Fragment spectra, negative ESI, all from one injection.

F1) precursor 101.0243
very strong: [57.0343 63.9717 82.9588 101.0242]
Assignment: Composition C4H5O3-; not identified further. The spectrum may be mixed. RT 24.6 min. CE 40.

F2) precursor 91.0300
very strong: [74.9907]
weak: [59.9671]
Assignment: Ion formula probably C5H3N2-. May be an in-source fragment. Much of the strong signal is not assigned to this ion. The spectrum may be mixed. RT 24.5 min. CE 40.

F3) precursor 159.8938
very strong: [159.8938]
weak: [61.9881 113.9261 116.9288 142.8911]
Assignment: Likely inorganic or metal-containing ion. RT 24.5 min. CE 40.

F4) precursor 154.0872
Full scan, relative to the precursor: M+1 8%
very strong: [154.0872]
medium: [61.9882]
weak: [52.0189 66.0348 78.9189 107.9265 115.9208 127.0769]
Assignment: Ion formula probably C8H12NO2-. RT 24.6 min. CE 40.

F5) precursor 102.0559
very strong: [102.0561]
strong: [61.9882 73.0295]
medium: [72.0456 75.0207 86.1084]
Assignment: Unknown. The spectrum may be mixed. RT 24.6 min. CE 40.

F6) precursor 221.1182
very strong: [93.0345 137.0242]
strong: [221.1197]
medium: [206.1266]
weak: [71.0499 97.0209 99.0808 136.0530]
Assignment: [M-H]- of C13H18O3; a weak lead is Hexyl salicylate, CCCCCCOC(=O)c1ccccc1O or something close to it. Likely class: Benzene and substituted derivatives. The spectrum may be mixed. RT 24.5 min. CE 40.
Peak formulas, by exact mass: 221.1197 C13H17O3- (precursor); 137.0242 C7H5O3- loss of C6H12; 99.0808 C6H11O- loss of C7H6O2; 93.0345 C6H5O- loss of C7H12O2; 71.0499 C4H7O- loss of C9H10O2
Possible structures for C13H18O3 [M-H]- (probability): Hexyl salicylate, CCCCCCOC(=O)c1ccccc1O, p=41%; not listed, p=59%

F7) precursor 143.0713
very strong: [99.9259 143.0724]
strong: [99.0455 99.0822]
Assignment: Composition C7H11O3-; not identified further. The spectrum may be mixed. RT 24.6 min. CE 40.
Peak formulas, by exact mass: 143.0724 C7H11O3- (precursor); 99.0822 C6H11O- loss of CO2; 99.0455 C5H7O2- loss of C2H4O

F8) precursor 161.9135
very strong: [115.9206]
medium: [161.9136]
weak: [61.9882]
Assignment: Likely inorganic or metal-containing ion. RT 24.5 min. CE 40.

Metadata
Instrument: Thermo Q Exactive HF-X Orbitrap
Study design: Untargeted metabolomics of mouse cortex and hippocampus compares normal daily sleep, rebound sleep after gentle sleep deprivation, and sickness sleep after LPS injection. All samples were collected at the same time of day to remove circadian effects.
Method: data-dependent MS/MS, negative mode
Run type: pooled QC
This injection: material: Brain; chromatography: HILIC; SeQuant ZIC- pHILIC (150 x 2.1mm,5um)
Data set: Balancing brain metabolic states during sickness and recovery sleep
